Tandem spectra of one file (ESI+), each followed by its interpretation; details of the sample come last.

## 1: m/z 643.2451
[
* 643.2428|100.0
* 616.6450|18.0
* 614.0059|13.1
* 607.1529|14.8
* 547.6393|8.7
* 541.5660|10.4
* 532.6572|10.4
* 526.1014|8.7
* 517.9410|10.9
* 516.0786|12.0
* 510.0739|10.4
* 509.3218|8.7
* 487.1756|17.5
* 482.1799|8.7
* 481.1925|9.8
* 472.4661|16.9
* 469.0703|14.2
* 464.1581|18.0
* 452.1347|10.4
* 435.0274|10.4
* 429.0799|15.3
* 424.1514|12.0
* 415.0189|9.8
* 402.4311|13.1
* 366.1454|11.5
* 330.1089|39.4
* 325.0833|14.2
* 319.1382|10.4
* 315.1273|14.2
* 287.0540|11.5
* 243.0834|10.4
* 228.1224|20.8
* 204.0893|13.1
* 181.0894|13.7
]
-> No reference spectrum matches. No confident formula. Precursor loses C6H10O5 to 481.1925, C12H20O10 to 319.1382. It comes off at 0.6 min.

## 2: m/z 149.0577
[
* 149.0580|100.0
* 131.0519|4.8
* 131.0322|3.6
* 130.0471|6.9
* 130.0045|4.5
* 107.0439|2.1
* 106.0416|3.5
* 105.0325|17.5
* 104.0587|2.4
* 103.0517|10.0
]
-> Ion formula probably C7H10NaO2+. This scan alone may not settle the call. It comes off at 0.7 min.

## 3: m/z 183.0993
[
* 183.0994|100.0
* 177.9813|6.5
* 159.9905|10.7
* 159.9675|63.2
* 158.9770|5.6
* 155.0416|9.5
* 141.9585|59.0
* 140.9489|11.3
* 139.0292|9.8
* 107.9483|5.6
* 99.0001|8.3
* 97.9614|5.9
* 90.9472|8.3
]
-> Likely inorganic or metal-containing ion. This scan alone may not settle the call. It comes off at 1.4 min.

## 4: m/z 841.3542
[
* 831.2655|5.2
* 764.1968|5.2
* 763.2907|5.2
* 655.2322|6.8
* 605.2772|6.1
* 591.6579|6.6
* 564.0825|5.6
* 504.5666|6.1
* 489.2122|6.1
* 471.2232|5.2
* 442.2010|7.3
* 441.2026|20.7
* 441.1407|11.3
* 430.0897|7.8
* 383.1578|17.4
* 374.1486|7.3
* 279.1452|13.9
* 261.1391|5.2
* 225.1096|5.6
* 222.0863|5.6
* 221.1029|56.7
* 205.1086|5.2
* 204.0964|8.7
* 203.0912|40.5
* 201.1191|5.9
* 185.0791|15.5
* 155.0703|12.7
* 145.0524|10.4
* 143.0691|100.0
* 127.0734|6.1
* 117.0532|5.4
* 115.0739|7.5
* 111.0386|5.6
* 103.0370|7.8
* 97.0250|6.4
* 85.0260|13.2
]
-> Fragments: 441.2026 C29H29O4+, 221.1029 C9H17O6+, 203.0912 C9H15O5+, 143.0691 C7H11O3+. C33H61O24+; most likely C33H60O24 as [M+H]+. No structure assigned. It comes off at 2.0 min.

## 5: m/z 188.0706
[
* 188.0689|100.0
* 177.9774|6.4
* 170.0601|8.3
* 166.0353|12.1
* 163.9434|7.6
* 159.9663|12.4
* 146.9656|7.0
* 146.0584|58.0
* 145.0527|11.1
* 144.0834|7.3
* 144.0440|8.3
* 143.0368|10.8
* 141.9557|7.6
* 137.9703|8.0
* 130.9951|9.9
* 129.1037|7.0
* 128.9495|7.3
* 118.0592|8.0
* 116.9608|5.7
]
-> Main product ions: 170.0601 C11H8NO+, 146.0584 C9H8NO+, 144.0440 C9H6NO+. Composition C11H10NO2+; not identified further. It comes off at 1.3 min.

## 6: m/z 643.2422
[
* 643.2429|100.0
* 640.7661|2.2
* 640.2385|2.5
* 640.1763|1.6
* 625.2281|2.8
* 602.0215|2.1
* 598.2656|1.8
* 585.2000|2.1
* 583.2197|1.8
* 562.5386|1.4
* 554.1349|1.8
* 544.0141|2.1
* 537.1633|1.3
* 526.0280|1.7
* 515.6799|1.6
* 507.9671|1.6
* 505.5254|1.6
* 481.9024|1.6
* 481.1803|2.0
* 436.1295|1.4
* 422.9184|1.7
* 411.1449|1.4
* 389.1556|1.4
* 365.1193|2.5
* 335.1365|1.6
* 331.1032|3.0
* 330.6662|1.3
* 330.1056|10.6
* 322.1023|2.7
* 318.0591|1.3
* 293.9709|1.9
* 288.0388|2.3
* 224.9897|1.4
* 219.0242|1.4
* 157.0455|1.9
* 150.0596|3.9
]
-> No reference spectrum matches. No confident formula. Precursor loses H2O to 625.2281, C2H4O2 to 583.2197. It comes off at 0.8 min.

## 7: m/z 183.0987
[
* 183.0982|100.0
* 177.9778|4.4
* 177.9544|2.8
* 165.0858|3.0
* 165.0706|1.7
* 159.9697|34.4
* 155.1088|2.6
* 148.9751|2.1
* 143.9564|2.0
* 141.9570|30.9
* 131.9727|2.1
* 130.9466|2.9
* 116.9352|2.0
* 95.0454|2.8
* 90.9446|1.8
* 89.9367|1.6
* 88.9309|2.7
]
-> Likely inorganic or metal-containing ion. It comes off at 1.4 min.

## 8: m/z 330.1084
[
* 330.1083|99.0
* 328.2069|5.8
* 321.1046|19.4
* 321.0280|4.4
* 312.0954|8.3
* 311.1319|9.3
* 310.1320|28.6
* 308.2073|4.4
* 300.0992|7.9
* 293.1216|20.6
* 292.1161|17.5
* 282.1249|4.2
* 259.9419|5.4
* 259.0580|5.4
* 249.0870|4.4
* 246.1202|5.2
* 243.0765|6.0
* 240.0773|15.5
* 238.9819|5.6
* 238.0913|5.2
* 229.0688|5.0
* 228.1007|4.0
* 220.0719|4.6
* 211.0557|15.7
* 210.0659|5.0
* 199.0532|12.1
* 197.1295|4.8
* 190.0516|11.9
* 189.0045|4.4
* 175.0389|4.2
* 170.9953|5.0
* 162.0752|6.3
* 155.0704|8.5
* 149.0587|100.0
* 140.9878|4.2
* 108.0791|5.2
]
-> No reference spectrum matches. Formula candidates: C14H21NO6P+ (score 0.43, explains 52%). It comes off at 0.7 min.

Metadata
Organism: Homo sapiens
MS platform: maXis
Study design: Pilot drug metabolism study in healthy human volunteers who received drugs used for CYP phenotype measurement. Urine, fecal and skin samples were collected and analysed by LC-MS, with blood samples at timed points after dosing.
Material: feces
Clinical group: healthy
Project: DrugMetabolism
Tags: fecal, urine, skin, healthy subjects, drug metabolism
